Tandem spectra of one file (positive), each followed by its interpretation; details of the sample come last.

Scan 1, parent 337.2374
strong (>30%): 221.1539 [C14H21O2+]
medium (5-30%): 51.0614 57.0701 [C4H9+] 66.9863 78.9057 82.9570 194.8653 217.1849 225.7417 337.2361 [C20H33O4+ precursor]
-> Best ion formula, uncertain: C20H33O4+. Estimated probability 0.83. Retention time: 1422 s.

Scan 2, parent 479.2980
strong (>30%): 479.2985 [C25H44NaO7+ precursor]
medium (5-30%): 217.8955 321.2394 [C18H34NaO3+] 419.2771 [C23H40NaO5+ (C2H4O2 lost)]
weak (<5%): 55.0548 [C4H7+] 90.9597 91.9002 150.1418 223.7530
-> C25H44NaO7+; most likely C25H44O7 as [M+Na]+. No structure assigned. A better scan would help confirm this. Estimated probability 0.87. Retention time: 1482 s.

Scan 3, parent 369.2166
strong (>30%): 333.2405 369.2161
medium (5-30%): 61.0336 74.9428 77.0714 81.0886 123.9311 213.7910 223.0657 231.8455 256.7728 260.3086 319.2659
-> Neutral losses: HCl to 333.2405. Fragments with one fitting formula: 77.0714 C2H9N2O+. No confident formula. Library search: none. Retention time: 1507 s.

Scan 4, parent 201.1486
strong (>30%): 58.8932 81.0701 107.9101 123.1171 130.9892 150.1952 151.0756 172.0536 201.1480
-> Best ion formula, uncertain: C11H21O3+. Retention time: 1484 s.

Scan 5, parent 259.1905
strong (>30%): 107.0854 [C8H11+] 129.0547 [C6H9O3+] 149.1326 [C11H17+] 167.1434 [C11H19O+ (C3H8O3 lost)] 245.1755 [C13H25O4+ (CH2 lost)] 259.1913 [C14H27O4+ precursor]
medium (5-30%): 56.9803 101.0598 [C5H9O2+] 110.0011 152.9239 167.1067 241.1552
-> Best ion formula, uncertain: C14H27O4+. Estimated probability 0.80. Retention time: 1505 s.

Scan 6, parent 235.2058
strong (>30%): 217.1952 [C16H25+ (H2O lost)] 235.2060 [C16H27O+ precursor]
medium (5-30%): 67.0544 [C5H7+] 81.0699 [C6H9+] 93.0699 [C7H9+] 95.0855 [C7H11+] 101.0597 107.0856 [C8H11+] 119.0854 [C9H11+] 121.1012 [C9H13+] 133.1012 [C10H13+] 135.1170 [C10H15+] 147.1168 [C11H15+ (C5H12O lost)] 161.1329 [C12H17+ (C4H10O lost)]
-> A weak lead: FA 16:2, C16H28O2, [M+H-H2O]+. Estimated probability 0.65. Retention time: 1524 s.

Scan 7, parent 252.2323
strong (>30%): 138.1278 [C9H16N+] 252.2324 [C16H30NO+ precursor]
medium (5-30%): 59.0495 [C3H7O+] 62.0274 72.0967 173.2055 218.1042
weak (<5%): 118.8736 207.9615
-> C16H30NO+; most likely C16H29NO as [M+H]+. No structure assigned. Estimated probability 0.72. Retention time: 1428 s.

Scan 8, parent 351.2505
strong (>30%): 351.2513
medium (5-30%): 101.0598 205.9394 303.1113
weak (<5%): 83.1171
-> Ion formula C19H36NaO4+; adduct and structure open. This ion alone may not settle the call. Retention time: 1416 s.

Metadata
Listed for the study as a whole: Synechococcus, environmental samples
Acquired on: Q Exactive HF
Preparation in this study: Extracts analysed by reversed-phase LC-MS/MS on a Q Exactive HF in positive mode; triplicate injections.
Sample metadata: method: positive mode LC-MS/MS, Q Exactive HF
Data set: DOM Interlab-LCMS 2021 - Lab24
